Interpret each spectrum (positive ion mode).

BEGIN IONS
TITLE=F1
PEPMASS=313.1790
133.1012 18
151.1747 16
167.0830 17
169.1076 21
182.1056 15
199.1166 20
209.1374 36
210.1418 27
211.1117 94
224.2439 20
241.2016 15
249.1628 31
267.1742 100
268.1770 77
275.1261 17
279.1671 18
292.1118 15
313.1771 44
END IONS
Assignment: Precursor loses CH2O2 to 267.1742, CH2O2 + H2O to 249.1628. tR 4.0 min.

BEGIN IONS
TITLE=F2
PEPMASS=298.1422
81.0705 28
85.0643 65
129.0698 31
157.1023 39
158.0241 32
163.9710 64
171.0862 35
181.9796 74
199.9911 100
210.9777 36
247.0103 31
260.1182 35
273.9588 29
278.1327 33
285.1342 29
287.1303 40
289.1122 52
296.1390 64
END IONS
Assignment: Low-mass fragments fit 81.0705 C6H9+. tR 4.0 min.

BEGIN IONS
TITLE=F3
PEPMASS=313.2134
86.0954 11 C5H12N+
93.0680 7
106.0629 7
116.0712 100 C5H10NO2+
117.0741 15
121.1037 7
154.1253 19
170.1513 21
182.0359 7
182.1181 33 C10H16NO2+
198.1505 44 C11H20NO2+
251.1739 6 C14H23N2O2+ (C2H6O2 lost)
267.1740 15
268.1858 15
269.1917 9
275.2009 9
288.1464 8
313.2092 17 precursor
END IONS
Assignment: Best ion formula, uncertain: C16H29N2O4+. Confidence 0.58. tR 4.1 min.

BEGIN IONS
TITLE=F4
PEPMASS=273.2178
83.0837 10 C6H11+
86.0967 100 C5H12N+
87.0989 9
95.0878 8
109.0267 8 C6H5O2+
109.0904 11
117.0560 8 C5H9O3+
120.0829 14
122.0294 10
150.0962 10
155.0387 8
160.0459 17
160.1337 84 C8H18NO2+
179.0822 8
193.0992 8
238.0447 9
261.0811 9
273.2194 79 precursor
END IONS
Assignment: Ion C14H29N2O3+, likely [M+H]+ of C14H28N2O3; structure open. This scan alone may not settle the call. Confidence 0.86. tR 3.5 min.

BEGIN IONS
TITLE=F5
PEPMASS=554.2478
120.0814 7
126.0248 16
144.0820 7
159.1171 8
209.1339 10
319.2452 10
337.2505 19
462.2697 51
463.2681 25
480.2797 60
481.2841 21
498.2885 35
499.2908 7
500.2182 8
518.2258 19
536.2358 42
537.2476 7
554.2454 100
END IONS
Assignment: Precursor loses H2O to 536.2358, 2 H2O to 518.2258, 3 H2O to 500.2182. Low-mass fragments fit 159.1171 C12H15+, 120.0814 C8H10N+. tR 3.9 min.

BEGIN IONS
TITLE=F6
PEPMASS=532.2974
120.0797 50 C8H10N+
126.0233 42 C2H8NO3S+
136.0770 38 C8H10NO+
143.1185 23
187.1099 29 C13H15O+
215.1393 100
217.1380 27
245.1265 28
335.2366 40
353.2428 20
362.2112 25
460.2502 36 C26H38NO4S+ (H8O4 lost)
478.2602 74 C26H40NO5S+ (3 H2O lost)
496.2664 40
514.2819 76 C26H44NO7S+ (H2O lost)
529.2814 25
530.2916 57
532.3028 31
END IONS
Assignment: Best ion formula, uncertain: C26H46NO8S+. This scan alone may not settle the call. Confidence 0.66. tR 3.6 min.
Chance of each structure for C26H45NO8S [M+H]+: CCC12CCC(O)CC1C(O)C(O)C1C3CCC(C(C)CCC(=O)NCCS(=O)(=O)O)C3C(O)CC12 0.13; CC(CCC(=O)NCCS(=O)(=O)O)C1CCC2C3C(O)CC4C(O)C(O)CCC4(C)C3CC(O)C12C 0.07; CC(CCC(=O)NCCS(=O)(=O)O)C1CCC2(O)C3C(O)CC4CC(O)CC(O)C4(C)C3CCC12C 0.05; CC(CC(O)C(=O)NCCS(=O)(=O)O)C1CC(O)C2C3C(O)CC4CC(O)CCC4(C)C3CCC12C 0.03; none of these 0.72

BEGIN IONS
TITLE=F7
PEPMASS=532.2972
120.0803 42 C8H10N+
126.0215 22 C2H8NO3S+
185.1339 22
187.0778 18 C9H15O2S+
208.0680 22
215.1419 85 C15H19O+
229.1594 36 C16H21O+
335.2405 52
353.2496 37
460.2508 61 C26H38NO4S+ (H8O4 lost)
478.2635 100 C26H40NO5S+ (3 H2O lost)
496.2716 70 C26H42NO6S+ (2 H2O lost)
497.2809 22
514.2816 38 C26H44NO7S+ (H2O lost)
528.7705 20
529.2425 24
529.2866 27
530.3005 39
END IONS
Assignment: Best ion formula, uncertain: C26H46NO8S+. This scan alone may not settle the call. Confidence 0.81. tR 3.6 min.
Chance of each structure for C26H45NO8S [M+H]+: CC(CCC(=O)NCCS(=O)(=O)O)C1CCC2C3C(O)CC4C(O)C(O)CCC4(C)C3CC(O)C12C 0.11; CCC12CCC(O)CC1C(O)C(O)C1C3CCC(C(C)CCC(=O)NCCS(=O)(=O)O)C3C(O)CC12 0.11; CC(CCC(=O)NCCS(=O)(=O)O)C1CCC2(O)C3C(O)CC4CC(O)CC(O)C4(C)C3CCC12C 0.04; CC(CC(O)C(=O)NCCS(=O)(=O)O)C1CC(O)C2C3C(O)CC4CC(O)CCC4(C)C3CCC12C 0.03; none of these 0.71

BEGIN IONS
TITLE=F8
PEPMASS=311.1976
86.0961 15 C5H12N+
119.0843 17 C9H11+
120.0814 12 C8H10N+
128.0475 7
145.1046 13
157.1017 7 C12H13+
168.1370 46 C10H18NO+
189.1239 7 C8H17N2O3+
196.1338 100 C11H18NO2+
197.1347 7
249.1301 8
250.0946 10
252.1121 12
254.1701 7
274.0902 13
291.2061 7
309.0089 9
311.1982 22 precursor
END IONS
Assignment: Ion C16H27N2O4+, likely [M+H]+ of C16H26N2O4; structure open. This scan alone may not settle the call. Confidence 0.76. tR 3.5 min.

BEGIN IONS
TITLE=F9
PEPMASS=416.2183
86.0969 13 C5H12N+
110.0728 6
116.0714 14 C5H10NO2+
120.0657 6 C4H10NO3+
120.0823 8 C8H10N+
122.0286 7
126.0920 22 C7H12NO+
130.0521 9
154.0853 100 C8H12NO2+
158.0452 12 C6H8NO4+
159.0891 9
237.1497 20 C14H21O3+
273.1594 11 C16H21N2O2+
301.1548 86 C17H21N2O3+
302.1557 10
369.1285 7
414.2088 8
416.2180 34 precursor
END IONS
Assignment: Ion C22H30N3O5+, likely [M+H]+ of C22H29N3O5; structure open. This scan alone may not settle the call. Confidence 0.89. tR 3.6 min.

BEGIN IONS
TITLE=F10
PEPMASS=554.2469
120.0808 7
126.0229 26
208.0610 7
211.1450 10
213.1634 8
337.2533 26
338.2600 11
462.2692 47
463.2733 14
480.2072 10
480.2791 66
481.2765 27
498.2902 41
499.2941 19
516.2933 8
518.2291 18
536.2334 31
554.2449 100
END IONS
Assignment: Precursor loses H2O to 536.2334, 2 H2O to 518.2291. tR 3.9 min.

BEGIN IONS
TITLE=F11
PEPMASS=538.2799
120.0803 10 C8H10N+
126.0202 11
148.0031 50
197.1290 8
213.1245 8 C13H18NaO+
244.1716 7
392.2216 8 C20H35NNaO3S+
395.2547 7
414.2732 7
462.2667 11
480.2785 7
502.2563 27
503.2551 9
508.7629 8
518.2282 9
520.2665 27 C26H43NNaO6S+ (H2O lost)
536.2450 36
538.2788 100 precursor
END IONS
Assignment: Best ion formula, uncertain: C26H45NNaO7S+. Likely class: Steroids and steroid derivatives. Confidence 0.90. tR 4.0 min.

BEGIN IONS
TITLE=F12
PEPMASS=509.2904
86.0946 4
126.0220 14 C2H8NO3S+
144.0993 6
160.0412 4 C6H10NO2S+
173.0930 6 C7H13N2O3+
182.1174 7 C10H16NO2+
209.1347 9 C13H21S+
213.1635 5 C16H21+
227.1062 6
259.1957 9
330.1778 6
335.2513 6
383.2890 5 C21H39N2O4+
384.2768 22 C21H38NO5+
385.2839 4
493.3133 4
507.2719 10
509.2920 100 precursor
END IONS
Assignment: Ion C23H45N2O8S+, likely [M+H]+ of C23H44N2O8S; structure open. This scan alone may not settle the call. Confidence 0.80. tR 4.1 min.
Chance of each structure for C23H44N2O8S [M+H]+: C[N+](C)(C)CC(CC(=O)[O-])OC(=O)CCCCCCCCCCCCC(=O)NCCS(=O)(=O)O (in silico) 0.15; none of these 0.85

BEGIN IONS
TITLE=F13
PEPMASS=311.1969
84.0813 8 C5H10N+
86.0973 10 C5H12N+
104.1394 8
115.0561 7
120.0792 14 C8H10N+
147.0423 7 C9H7O2+
160.0547 9
166.1259 10
167.0330 10 C8H7O4+
168.1391 48 C10H18NO+
169.1384 8
195.1133 8 C10H15N2O2+
196.1336 100 C11H18NO2+
197.1350 21
199.1115 8 C14H15O+
201.0940 9
215.0595 10
299.7859 10
END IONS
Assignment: Ion C16H27N2O4+, likely [M+H]+ of C16H26N2O4; structure open. This scan alone may not settle the call. Confidence 0.82. tR 3.6 min.

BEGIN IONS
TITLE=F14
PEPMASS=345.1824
116.0676 14
119.0537 16
130.0556 10
137.0583 15 C8H9O2+
143.0842 10 C11H11+
147.1151 10 C11H15+
155.0834 10
163.1133 11 C11H15O+
167.0866 12 C13H11+
177.0893 11 C11H13O2+
202.1234 30 C13H16NO+
230.1162 100 C14H16NO2+
231.1242 17
243.0748 11 C13H11N2O3+
279.1239 16
287.1655 10 C18H23O3+ (CH2N2O lost)
336.8698 10
343.2224 12
END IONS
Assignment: Best ion formula, uncertain: C19H25N2O4+. This scan alone may not settle the call. Confidence 0.81. tR 3.8 min.
Chance of each structure for C19H24N2O4 [M+H]+: CC(C)C(NC(=O)C=Cc1ccccc1)C(=O)N1CCCC1C(=O)O 0.12; O=C(O)C1CCCN1C(=O)C1CCCN1C(=O)CCc1ccccc1 (in silico) 0.05; none of these 0.83

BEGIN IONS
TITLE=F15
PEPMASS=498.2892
86.0953 17 C5H12N+
126.0218 50 C2H8NO3S+
160.0427 13 C6H10NO2S+
187.1466 17 C14H19+
189.0905 17 C12H13O2+
201.1247 22
208.0649 17 C7H14NO4S+
209.1356 15 C13H21S+
213.1674 20 C13H25S+
215.1393 16
337.1296 26
337.2492 18 C24H33O+
338.1265 14
462.2649 100 C26H40NO4S+ (2 H2O lost)
463.2671 41
478.2650 24
480.2762 55 C26H42NO5S+ (H2O lost)
495.2692 15
END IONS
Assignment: Tentatively Taurocholic acid, CC(CCC(=O)NCCS(=O)(=O)O)C1CCC2C3C(O)CC4CC(O)CCC4(C)C3CC(O)C12C or a related isomer (C26H45NO7S, [M+H-H2O]+). Likely class: Steroids and steroid derivatives. Confidence 0.55. tR 3.6 min.

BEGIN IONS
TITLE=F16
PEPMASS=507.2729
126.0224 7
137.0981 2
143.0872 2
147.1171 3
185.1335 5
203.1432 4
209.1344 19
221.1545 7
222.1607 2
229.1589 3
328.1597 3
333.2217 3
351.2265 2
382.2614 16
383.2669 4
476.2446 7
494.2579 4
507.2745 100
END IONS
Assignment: Low-mass fragments fit 147.1171 C11H15+. tR 3.8 min.

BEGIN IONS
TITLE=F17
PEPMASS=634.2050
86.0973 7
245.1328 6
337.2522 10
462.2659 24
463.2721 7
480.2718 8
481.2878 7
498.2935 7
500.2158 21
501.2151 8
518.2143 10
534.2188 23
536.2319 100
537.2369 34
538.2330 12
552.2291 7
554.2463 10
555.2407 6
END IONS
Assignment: Precursor loses H3PO4 to 536.2319. Low-mass fragments fit 86.0973 C5H12N+. tR 3.7 min.

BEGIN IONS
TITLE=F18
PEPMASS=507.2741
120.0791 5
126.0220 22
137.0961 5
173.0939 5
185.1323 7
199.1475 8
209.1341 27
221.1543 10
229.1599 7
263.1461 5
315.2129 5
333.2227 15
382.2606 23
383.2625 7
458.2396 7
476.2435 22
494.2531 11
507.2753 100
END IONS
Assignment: No annotation. tR 3.8 min.

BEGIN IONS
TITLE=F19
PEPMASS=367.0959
86.0951 6 C5H12N+
87.0257 7 C4H7S+
105.0378 11 C4H9OS+
106.0646 11 C7H8N+
116.0713 16 C5H10NO2+
120.0819 9 C8H10N+
128.0539 7 C6H10NS+
129.1018 7 C6H13N2O+
160.0428 100 C6H10NO2S+
161.0474 17
163.0889 9
191.0825 9 C10H11N2O2+
303.1969 7
323.1024 20 C15H19N2O4S+ (CO2 lost)
324.1401 15
333.0882 9
365.1959 9
367.0955 14 precursor
END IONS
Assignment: Ion C16H19N2O6S+, likely [M+H]+ of C16H18N2O6S; structure open. This scan alone may not settle the call. Confidence 0.91. tR 3.5 min.
Chance of each structure for C16H18N2O6S [M+H]+: CC1(C)SC(C(NC(=O)C(=O)c2ccccc2)C(=O)O)NC1C(=O)O (in silico) 0.14; CC1(C)SC(C(=O)C(NC(=O)c2ccccc2)C(=O)O)NC1C(=O)O (in silico) 0.06; none of these 0.80

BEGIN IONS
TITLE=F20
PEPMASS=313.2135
86.0972 12 C5H12N+
116.0706 100 C5H10NO2+
145.1076 7
146.0452 7 C5H8NO4+
168.1387 8 C10H18NO+
169.0985 9 C8H13N2O2+
182.1146 12
187.1149 9
196.1262 11
198.1510 8
199.1541 7
209.1365 14
211.1116 13
237.1601 8 C13H21N2O2+ (C3H8O2 lost)
267.1725 37 C14H23N2O3+ (C2H6O lost)
268.1777 11
293.1499 8
294.1810 9
END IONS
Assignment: Ion C16H29N2O4+, likely [M+H]+ of C16H28N2O4; structure open. Likely class: Carboxylic acids and derivatives. This scan alone may not settle the call. Confidence 0.92. tR 4.0 min.

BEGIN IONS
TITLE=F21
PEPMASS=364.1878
86.0987 18
105.0329 35 C7H5O+
116.0711 100 C5H10NO2+
120.0831 27
128.0533 13
153.1425 15
160.0440 75
163.0859 14 C9H11N2O+
174.0600 18
211.1453 14 C11H19N2O2+
221.1270 26 C12H17N2O2+
239.1361 19
267.1334 14 C13H19N2O4+ (C5H7NO lost)
323.1049 13
336.1908 82 C17H26N3O4+ (CO lost)
349.0886 11
362.2041 16
364.1853 75 precursor
END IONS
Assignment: Best ion formula, uncertain: C18H26N3O5+. This scan alone may not settle the call. Confidence 0.88. tR 3.5 min.

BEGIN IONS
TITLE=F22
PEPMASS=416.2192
86.0965 49 C5H12N+
110.0702 10 C5H8N3+
116.0698 28 C5H10NO2+
119.0515 10
120.0793 15 C8H10N+
126.0923 74 C7H12NO+
130.0492 16 C5H8NO3+
154.0867 100 C8H12NO2+
157.0511 10 C7H9O4+
161.1019 10
171.1151 9 C13H15+
237.1443 14 C9H21N2O5+
255.1632 10
273.1660 16 C21H21+
301.1503 48
302.1560 9
382.2018 12
414.2927 9
END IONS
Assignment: Ion C22H30N3O5+, likely [M+H]+ of C22H29N3O5; structure open. This scan alone may not settle the call. Confidence 0.88. tR 3.6 min.
Chance of each structure for C22H29N3O5 [M+H]+: CCC(=O)N1CCCC1C(=O)NC(Cc1ccccc1)C(=O)N1CCCC1C(=O)O (in silico) 0.10; none of these 0.90

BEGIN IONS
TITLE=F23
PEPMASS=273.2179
86.0013 8
86.0964 100 C5H12N+
126.0224 12
160.0430 9
160.1341 45 C8H18NO2+
165.0259 7
165.0968 8
170.0755 6
172.0968 8 C8H14NO3+
225.1395 8
227.1740 9 C12H23N2O2+ (C2H6O lost)
232.1075 12
233.1073 8
248.9875 8
254.1705 9
255.1363 7
260.0883 8
273.2176 86 precursor
END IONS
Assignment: Ion C14H29N2O3+, likely [M+H]+ of C14H28N2O3; structure open. This scan alone may not settle the call. Confidence 0.86. tR 3.5 min.

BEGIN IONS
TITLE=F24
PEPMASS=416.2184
86.0959 7 C5H12N+
110.0701 7 C5H8N3+
116.0703 32 C5H10NO2+
126.0906 43 C7H12NO+
127.0965 8
147.1196 7
154.0872 100 C8H12NO2+
155.0905 21
158.0465 7 C6H8NO4+
182.1181 11 C10H16NO2+
201.1292 7 C14H17O+
237.1487 22 C14H21O3+
273.1598 20 C16H21N2O2+
301.1563 66 C17H21N2O3+
302.1572 11
329.1737 8 C20H25O4+ (C2H5N3O lost)
400.1860 12 C21H26N3O5+ (CH4 lost)
416.2190 30 precursor
END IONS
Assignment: Ion C22H30N3O5+, likely [M+H]+ of C22H29N3O5; structure open. This scan alone may not settle the call. Confidence 0.89. tR 3.7 min.

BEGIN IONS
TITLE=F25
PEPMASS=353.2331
83.0473 8 C5H7O+
101.0570 9
111.0463 17
119.0850 8 C9H11+
129.0557 20 C6H9O3+
131.0829 9
147.0650 6 C6H11O4+
147.0816 6 C10H11O+
160.0435 16
181.0856 12 C10H13O3+
189.1642 8 C14H21+
191.1454 11
299.1997 14 C20H27O2+ (3 H2O lost)
317.2107 39 C20H29O3+ (2 H2O lost)
318.2128 13
333.2095 7
335.2229 23 C20H31O4+ (H2O lost)
353.2327 100 precursor
END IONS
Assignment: Ion C20H33O5+, likely [M+H]+ of C20H32O5; structure open. Confidence 0.71. tR 4.1 min.
Chance of each structure: PGI2, CCCCCC(O)C=CC1C(O)CC2OC(=CCCCC(=O)O)CC21 as [M+H]+ 0.17; 6-keto-PGF1a, CCCCCC(O)C=CC1C(O)CC(O)C1CC(=O)CCCCC(=O)O as [M+H-H2O]+ 0.10; none of these 0.73

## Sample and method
Source: Mus musculus
Instrument: maXis
Time: 11 months
Method: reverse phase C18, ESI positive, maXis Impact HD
Extract: ethanol-water (9:1)
Material: feces
Antibiotics: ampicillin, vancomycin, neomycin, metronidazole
Treatment: high-fat diet
Strain: C57Bl/6
Genotype: Iga knockout
Health: NASH, obesity, HCC, no IgA, ABX
Title: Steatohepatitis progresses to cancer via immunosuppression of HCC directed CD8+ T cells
